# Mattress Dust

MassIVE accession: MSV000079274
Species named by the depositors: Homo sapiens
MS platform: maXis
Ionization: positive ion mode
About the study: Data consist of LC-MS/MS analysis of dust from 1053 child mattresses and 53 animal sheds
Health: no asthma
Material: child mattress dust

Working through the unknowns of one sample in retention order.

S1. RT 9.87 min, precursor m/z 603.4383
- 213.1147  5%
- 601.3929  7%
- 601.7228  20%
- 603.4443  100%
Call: Best ion formula, uncertain: C31H64NaO9+. This scan alone may not settle the call.

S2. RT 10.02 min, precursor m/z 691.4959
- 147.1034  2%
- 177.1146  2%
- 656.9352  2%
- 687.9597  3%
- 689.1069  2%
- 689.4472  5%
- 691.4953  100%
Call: Best ion formula, uncertain: C35H72NaO11+. This scan alone may not settle the call.

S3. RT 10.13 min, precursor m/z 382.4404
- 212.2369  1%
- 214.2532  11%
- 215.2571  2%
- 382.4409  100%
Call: [M]+ of C26H56N; a weak lead is Didodecyl-dimethylammonium, CCCCCCCCCCCC[N+](C)(C)CCCCCCCCCCCC or something close to it.
Candidates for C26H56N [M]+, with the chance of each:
Didodecyl-dimethylammonium, CCCCCCCCCCCC[N+](C)(C)CCCCCCCCCCCC, p=46%
other, p=54%
Peak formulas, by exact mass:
m/z 212.2369 C14H30N+ loss of C12H26
m/z 214.2532 C14H32N+ loss of C12H24
m/z 382.4409 precursor

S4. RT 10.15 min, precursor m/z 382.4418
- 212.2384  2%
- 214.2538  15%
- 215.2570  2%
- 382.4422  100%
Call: [M]+ of C26H56N; a weak lead is Didodecyl-dimethylammonium, CCCCCCCCCCCC[N+](C)(C)CCCCCCCCCCCC or something close to it.
Candidates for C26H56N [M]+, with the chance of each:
Didodecyl-dimethylammonium, CCCCCCCCCCCC[N+](C)(C)CCCCCCCCCCCC, p=46%
other, p=54%
Peak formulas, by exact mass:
m/z 212.2384 C14H30N+ loss of C12H26
m/z 214.2538 C14H32N+ loss of C12H24
m/z 382.4422 precursor

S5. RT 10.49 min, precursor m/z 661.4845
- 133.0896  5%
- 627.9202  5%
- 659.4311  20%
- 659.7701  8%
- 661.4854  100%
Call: Ion formula C34H70NaO10+; adduct and structure open. Another ion of the same compound would help confirm this.

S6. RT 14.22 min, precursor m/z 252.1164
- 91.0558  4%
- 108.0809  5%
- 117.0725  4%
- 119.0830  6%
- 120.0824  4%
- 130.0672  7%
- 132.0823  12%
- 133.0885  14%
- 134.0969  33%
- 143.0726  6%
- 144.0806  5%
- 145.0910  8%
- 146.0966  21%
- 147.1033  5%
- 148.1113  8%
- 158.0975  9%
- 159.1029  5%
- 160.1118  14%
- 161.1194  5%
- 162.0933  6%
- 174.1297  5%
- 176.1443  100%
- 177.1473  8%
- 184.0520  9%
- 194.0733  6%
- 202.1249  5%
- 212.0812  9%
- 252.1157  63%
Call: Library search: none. Ranked ion formulas (unconfirmed): C12H18N3OS+ (84% of fragment height).

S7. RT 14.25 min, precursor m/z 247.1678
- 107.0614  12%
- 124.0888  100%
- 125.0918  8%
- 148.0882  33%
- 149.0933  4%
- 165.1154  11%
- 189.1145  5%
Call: Best ion formula, uncertain: C12H19N6+. Much of the strong signal is not assigned to this ion.

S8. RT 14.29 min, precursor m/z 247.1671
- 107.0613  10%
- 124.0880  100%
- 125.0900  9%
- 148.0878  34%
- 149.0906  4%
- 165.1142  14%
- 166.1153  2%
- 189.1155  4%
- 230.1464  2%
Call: Best ion formula, uncertain: C12H19N6+.
Peak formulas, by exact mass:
m/z 107.0613 C6H7N2+ loss of C6H12N4
m/z 124.0880 C6H10N3+ loss of C6H9N3
m/z 148.0878 C8H10N3+ loss of C4H9N3
m/z 165.1142 C8H13N4+ loss of C4H6N2
m/z 189.1155 C10H13N4+ loss of C2H6N2
